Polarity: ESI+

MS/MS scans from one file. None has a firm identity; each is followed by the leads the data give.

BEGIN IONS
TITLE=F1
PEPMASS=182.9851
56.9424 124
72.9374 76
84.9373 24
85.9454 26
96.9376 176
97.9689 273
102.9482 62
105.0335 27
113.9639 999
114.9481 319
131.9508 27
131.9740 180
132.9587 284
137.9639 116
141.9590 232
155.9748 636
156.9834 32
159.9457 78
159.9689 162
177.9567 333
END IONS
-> Likely inorganic or metal-containing ion. Estimated probability 0.80.

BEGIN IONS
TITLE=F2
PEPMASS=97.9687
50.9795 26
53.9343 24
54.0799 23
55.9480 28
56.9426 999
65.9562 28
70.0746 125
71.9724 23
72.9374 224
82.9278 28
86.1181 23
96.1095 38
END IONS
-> Likely inorganic or metal-containing ion. Estimated probability 0.65.

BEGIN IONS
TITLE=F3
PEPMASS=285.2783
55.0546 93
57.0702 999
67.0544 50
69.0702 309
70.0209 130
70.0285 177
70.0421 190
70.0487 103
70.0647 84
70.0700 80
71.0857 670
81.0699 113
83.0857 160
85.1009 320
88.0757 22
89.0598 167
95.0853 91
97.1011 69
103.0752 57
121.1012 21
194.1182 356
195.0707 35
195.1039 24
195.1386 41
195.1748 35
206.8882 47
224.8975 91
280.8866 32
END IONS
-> Fragments: 71.0857 C5H11+, 57.0702 C4H9+. Likely stearic acid, CCCCCCCCCCCCCCCCCC(=O)O or a close isomer (C18H36O2, [M+H]+). Estimated probability 0.79.
Structure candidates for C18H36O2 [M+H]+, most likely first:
- stearic acid, CCCCCCCCCCCCCCCCCC(=O)O (0.50)
- ethyl hexadecanoate, CCCCCCCCCCCCCCCC(=O)OCC (0.06)
- none of these (0.44)

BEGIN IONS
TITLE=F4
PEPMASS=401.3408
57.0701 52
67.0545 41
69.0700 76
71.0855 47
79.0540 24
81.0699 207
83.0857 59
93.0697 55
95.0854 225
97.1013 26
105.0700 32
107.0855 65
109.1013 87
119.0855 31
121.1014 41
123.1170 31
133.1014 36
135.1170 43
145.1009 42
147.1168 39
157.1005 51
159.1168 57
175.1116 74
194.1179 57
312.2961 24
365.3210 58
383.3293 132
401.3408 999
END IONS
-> Fragment formulas: 95.0854 C7H11+, 81.0699 C6H9+. Likely 7-Oxocholesterol, CC(C)CCCC(C)C1CCC2C3C(=O)C=C4CC(O)CCC4(C)C3CCC12C or a close isomer (C27H44O2, [M+H]+). Class: Steroids and steroid derivatives. Estimated probability 0.76.
Structure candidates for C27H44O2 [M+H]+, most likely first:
- 7-Oxocholesterol, CC(C)CCCC(C)C1CCC2C3C(=O)C=C4CC(O)CCC4(C)C3CCC12C (0.34)
- CC(C)CCCC(C)C1CCC2C3C(=O)C4OC45CCCCC5(C)C3CCC12C (0.06)
- CC(C)CCCC(C)C1CCC2C3C(C=O)=C4CC(O)CCC4(C)C3CCC12C (0.04)
- CC(C)CCCC(C)C1CCC2C3C(=O)C=C4CCCC(O)C4(C)C3CCC12C (0.04)
- CC(C)CCCC(C)C1CCC2C3=C(CCC21C)C1(C)CCC(O)CC1C(=O)C3 (in silico) (0.03)
- none of these (0.49)

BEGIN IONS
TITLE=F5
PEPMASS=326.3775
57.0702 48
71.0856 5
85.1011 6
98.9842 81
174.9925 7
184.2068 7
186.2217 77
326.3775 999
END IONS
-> The ion is C22H48N+. Estimated probability 1.00.

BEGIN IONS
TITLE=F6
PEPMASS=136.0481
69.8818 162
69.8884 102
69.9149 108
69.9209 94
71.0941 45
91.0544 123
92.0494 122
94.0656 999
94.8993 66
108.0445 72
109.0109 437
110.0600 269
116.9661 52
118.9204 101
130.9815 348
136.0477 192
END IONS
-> Not annotated.

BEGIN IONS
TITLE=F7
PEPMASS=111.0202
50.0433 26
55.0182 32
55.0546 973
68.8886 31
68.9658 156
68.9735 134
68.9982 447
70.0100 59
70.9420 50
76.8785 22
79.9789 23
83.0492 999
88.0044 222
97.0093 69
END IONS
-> Losses from the precursor: C3H6 to 68.9735.

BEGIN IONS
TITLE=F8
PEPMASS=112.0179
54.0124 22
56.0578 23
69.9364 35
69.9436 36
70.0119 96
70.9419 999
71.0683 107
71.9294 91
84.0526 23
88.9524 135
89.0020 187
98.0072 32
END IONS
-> Likely inorganic or metal-containing ion. Estimated probability 0.80.
